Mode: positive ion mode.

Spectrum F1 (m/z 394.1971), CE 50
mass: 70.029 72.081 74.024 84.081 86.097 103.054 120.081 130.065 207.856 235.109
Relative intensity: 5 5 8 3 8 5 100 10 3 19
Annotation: Likely formula C19H27N3O6 ([M+H]+, ion C19H28N3O6+). Likely class: Polypeptides. Confidence 0.90. RT = 337 s.
Fragment ions: 70.029 C3H4NO+ | 72.081 C4H10N+ | 74.024 C2H4NO2+ | 86.097 C5H12N+ | 103.054 C8H7+ | 120.081 C8H10N+ | 130.065 C9H8N+
Structure candidates for C19H27N3O6 [M+H]+, most likely first: Asp-Phe-Leu, CC(C)CC(NC(=O)C(Cc1ccccc1)NC(=O)C(N)CC(=O)O)C(=O)O 0.30 | Asp-Phe-Ile, CCC(C)C(NC(=O)C(Cc1ccccc1)NC(=O)C(N)CC(=O)O)C(=O)O 0.18 | not listed 0.52

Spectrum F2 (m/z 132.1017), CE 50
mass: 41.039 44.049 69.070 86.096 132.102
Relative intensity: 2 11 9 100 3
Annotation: [M+H]+ of C6H13NO2; probably Leucine, CC(C)CC(N)C(=O)O or a near isomer. Likely class: Carboxylic acids and derivatives. Confidence 0.79. RT = 337 s.
Fragment ions: 44.049 C2H6N+ (loss of C4H8O2) | 69.070 C5H9+ (loss of CH5NO2) | 86.096 C5H12N+ (loss of CH2O2) | 132.102 C6H14NO2+ (precursor)
Structure candidates for C6H13NO2 [M+H]+, most likely first: Leucine, CC(C)CC(N)C(=O)O 0.41 | not listed 0.59

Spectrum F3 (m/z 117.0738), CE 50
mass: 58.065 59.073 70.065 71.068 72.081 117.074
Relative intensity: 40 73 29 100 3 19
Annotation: Ion formula C5H10NO2+; adduct and structure open. Likely class: Carboxylic acids and derivatives. The selected precursor is its M+1 isotope peak. Confidence 0.98. RT = 338 s

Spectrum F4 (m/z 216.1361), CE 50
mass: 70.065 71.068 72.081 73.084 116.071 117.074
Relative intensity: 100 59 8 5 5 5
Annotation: Fragments with one fitting formula: 116.071 C5H10NO2+, 72.081 C4H10N+, 70.065 C4H8N+. Commonly read as 70.065 (proline immonium), though other structures fit. The spectrum may be mixed. RT = 338 s

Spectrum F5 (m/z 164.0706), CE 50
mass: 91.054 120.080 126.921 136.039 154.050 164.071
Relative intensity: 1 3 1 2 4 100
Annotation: Ion formula probably C9H10NO2+. Confidence 0.52. RT = 339 s.
Fragment ions: 91.054 C7H7+ (loss of C2H3NO2) | 120.080 C8H10N+ (loss of CO2) | 136.039 C7H6NO2+ (loss of C2H4) | 164.071 C9H10NO2+ (precursor)
Structure candidates for C9H9NO2 [M+H]+, most likely first: (3-ethynylcyclohexa-1,3-dien-1-yl)carbamic acid, C#CC1=CCCC(NC(=O)O)=C1 0.28 | not listed 0.72

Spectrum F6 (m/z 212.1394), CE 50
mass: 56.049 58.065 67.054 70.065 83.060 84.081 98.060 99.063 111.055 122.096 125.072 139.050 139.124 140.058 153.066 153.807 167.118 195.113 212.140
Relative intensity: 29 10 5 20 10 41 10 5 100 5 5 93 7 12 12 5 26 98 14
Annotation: Likely formula C10H17N3O2 ([M+H]+, ion C10H18N3O2+). Confidence 0.81. RT = 339 s.
Fragment ions: 56.049 C3H6N+ | 58.065 C3H8N+ | 67.054 C5H7+ | 70.065 C4H8N+ | 83.060 C4H7N2+ | 84.081 C5H10N+ | 98.060 C5H8NO+ | 111.055 C5H7N2O+ | 122.096 C8H12N+ (loss of C2H6N2O2) | 125.072 C6H9N2O+ (loss of C4H9NO) | 139.050 C6H7N2O2+ (loss of C4H11N) | 140.058 C6H8N2O2+• | 153.066 C7H9N2O2+ (loss of C3H9N) | 167.118 C9H15N2O+ (loss of CH3NO) | 195.113 C10H15N2O2+ (loss of NH3) | 212.140 C10H18N3O2+ (precursor)

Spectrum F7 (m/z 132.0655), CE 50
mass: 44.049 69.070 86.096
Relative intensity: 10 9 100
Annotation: Likely formula C5H9NO3 ([M+H]+, ion C5H10NO3+). Much of the strong signal is not assigned to this ion. The spectrum may be mixed. RT = 339 s

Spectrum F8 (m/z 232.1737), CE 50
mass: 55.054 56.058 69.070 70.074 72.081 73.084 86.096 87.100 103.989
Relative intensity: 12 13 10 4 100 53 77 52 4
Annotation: [M+H]+ of C11H22N2O3; a weak lead is ValylIsoleucine, CCC(C)C(NC(=O)C(N)C(C)C)C(=O)O or something close to it. Likely class: Carboxylic acids and derivatives. The selected precursor is its M+1 isotope peak. Confidence 0.51. RT = 339 s

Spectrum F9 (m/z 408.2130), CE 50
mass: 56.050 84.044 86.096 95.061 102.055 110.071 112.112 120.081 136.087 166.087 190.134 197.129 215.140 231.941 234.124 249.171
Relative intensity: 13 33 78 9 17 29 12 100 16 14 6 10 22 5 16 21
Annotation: Likely formula C20H29N3O6 ([M+H]+, ion C20H30N3O6+). Likely class: Polypeptides. Confidence 0.99. RT = 339 s.
Fragment ions: 56.050 C3H6N+ | 84.044 C4H6NO+ | 86.096 C5H12N+ | 95.061 C5H7N2+ | 102.055 C4H8NO2+ | 110.071 C5H8N3+ | 112.112 C7H14N+ | 120.081 C8H10N+ | 136.087 C7H10N3+ | 166.087 C9H12NO2+ | 190.134 C11H16N3+ | 197.129 C10H17N2O2+ | 234.124 C12H16N3O2+ | 249.171 C15H23NO2+•
Structure candidates for C20H29N3O6 [M+H]+, most likely first: Glu-Leu-Phe, CC(C)CC(NC(=O)C(N)CCC(=O)O)C(=O)NC(Cc1ccccc1)C(=O)O 0.16 | Glu-Ile-Phe, CCC(C)C(NC(=O)C(N)CCC(=O)O)C(=O)NC(Cc1ccccc1)C(=O)O 0.11 | not listed 0.73

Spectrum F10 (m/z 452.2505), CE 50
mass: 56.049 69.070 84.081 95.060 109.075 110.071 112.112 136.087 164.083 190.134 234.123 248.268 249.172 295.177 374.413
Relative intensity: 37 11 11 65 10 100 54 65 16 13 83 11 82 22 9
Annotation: Ion formula probably C21H34N5O6+. This scan alone may not settle the call. Confidence 0.77. RT = 339 s.
Fragment ions: 56.049 C3H6N+ | 69.070 C5H9+ | 84.081 C5H10N+ | 95.060 C5H7N2+ | 109.075 C6H9N2+ | 110.071 C5H8N3+ | 112.112 C7H14N+ | 136.087 C7H10N3+ | 164.083 C8H10N3O+ | 190.134 C11H16N3+ | 234.123 C12H16N3O2+ | 249.172 C15H23NO2+• | 295.177 C14H23N4O3+

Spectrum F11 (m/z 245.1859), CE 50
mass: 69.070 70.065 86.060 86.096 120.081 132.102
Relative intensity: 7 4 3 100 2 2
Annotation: [M+H]+ of C12H24N2O3; a weak lead is H-Leu-Ile-OH, CCC(C)C(NC(=O)C(N)CC(C)C)C(=O)O or something close to it. Likely class: Carboxylic acids and derivatives. Confidence 0.58. RT = 339 s.
Fragment ions: 69.070 C5H9+ | 70.065 C4H8N+ | 86.096 C5H12N+

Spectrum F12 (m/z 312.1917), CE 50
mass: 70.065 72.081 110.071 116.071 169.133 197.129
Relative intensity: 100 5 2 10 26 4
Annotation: [M+H]+ of C15H25N3O4; a weak lead is Pro-Val-Pro, CC(C)C(NC(=O)C1CCCN1)C(=O)N1CCCC1C(=O)O or something close to it. Likely class: Carboxylic acids and derivatives. Confidence 0.64. RT = 339 s.
Fragment ions: 70.065 C4H8N+ | 72.081 C4H10N+ | 116.071 C5H10NO2+ | 169.133 C9H17N2O+ | 197.129 C10H17N2O2+
Structure candidates for C15H25N3O4 [M+H]+, most likely first: Pro-Val-Pro, CC(C)C(NC(=O)C1CCCN1)C(=O)N1CCCC1C(=O)O 0.64 | Val-pro-pro, CC(C)C(N)C(=O)N1CCCC1C(=O)N1CCCC1C(=O)O 0.06 | not listed 0.30

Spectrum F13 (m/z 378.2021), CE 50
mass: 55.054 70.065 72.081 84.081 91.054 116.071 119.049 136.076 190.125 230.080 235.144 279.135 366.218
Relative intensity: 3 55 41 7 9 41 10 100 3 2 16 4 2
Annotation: [M+H]+ of C19H27N3O5; a weak lead is Tyr-Val-Pro, CC(C)C(NC(=O)C(N)Cc1ccc(O)cc1)C(=O)N1CCCC1C(=O)O or something close to it. Likely class: Carboxylic acids and derivatives. Confidence 0.52. RT = 340 s.
Fragment ions: 70.065 C4H8N+ | 72.081 C4H10N+ | 84.081 C5H10N+ | 91.054 C7H7+ | 116.071 C5H10NO2+ | 119.049 C8H7O+ | 136.076 C8H10NO+ | 235.144 C13H19N2O2+
Structure candidates for C19H27N3O5 [M+H]+, most likely first: Val-Tyr-Pro, CC(C)C(N)C(=O)NC(Cc1ccc(O)cc1)C(=O)N1CCCC1C(=O)O 0.27 | Tyr-Val-Pro, CC(C)C(NC(=O)C(N)Cc1ccc(O)cc1)C(=O)N1CCCC1C(=O)O 0.20 | not listed 0.53

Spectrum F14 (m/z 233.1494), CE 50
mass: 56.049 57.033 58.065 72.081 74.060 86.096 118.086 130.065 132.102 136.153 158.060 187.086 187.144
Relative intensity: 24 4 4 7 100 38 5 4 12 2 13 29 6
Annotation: Likely formula C10H20N2O4 ([M+H]+, ion C10H21N2O4+). Likely class: Carboxylic acids and derivatives. Confidence 0.96. RT = 340 s.
Fragment ions: 56.049 C3H6N+ | 58.065 C3H8N+ | 72.081 C4H10N+ | 74.060 C3H8NO+ | 86.096 C5H12N+ | 118.086 C5H12NO2+ | 130.065 C9H8N+ | 132.102 C6H14NO2+ | 187.144 C9H19N2O2+ (loss of CH2O2)
Structure candidates for C10H20N2O4 [M+H]+, most likely first: Threonylleucine, CC(C)CC(NC(=O)C(N)C(C)O)C(=O)O 0.30 | Thr-Ile, CCC(C)C(NC(=O)C(N)C(C)O)C(=O)O 0.10 | not listed 0.60

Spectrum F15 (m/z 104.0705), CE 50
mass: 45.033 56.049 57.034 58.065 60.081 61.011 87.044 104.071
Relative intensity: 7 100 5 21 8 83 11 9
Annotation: Likely formula C4H9NO2 ([M+H]+, ion C4H10NO2+). Confidence 0.86. RT = 340 s.
Fragment ions: 45.033 C2H5O+ (loss of C2H5NO) | 56.049 C3H6N+ (loss of CH4O2) | 57.034 C3H5O+ (loss of CH5NO) | 58.065 C3H8N+ (loss of CH2O2) | 60.081 C3H10N+ (loss of CO2) | 87.044 C4H7O2+ (loss of NH3) | 104.071 C4H10NO2+ (precursor)
Structure candidates for C4H9NO2 [M+H]+, most likely first: (3-aminooxetan-3-yl)methanol, NC1(CO)COC1 0.11 | not listed 0.89

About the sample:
Sample origin: Escherichia coli
Instrument: Thermo Orbitrap Exploris 240
Strain: clinical isolate
Material: culture supernatant
Dose: 4x MIC
Time: 2 h
Project: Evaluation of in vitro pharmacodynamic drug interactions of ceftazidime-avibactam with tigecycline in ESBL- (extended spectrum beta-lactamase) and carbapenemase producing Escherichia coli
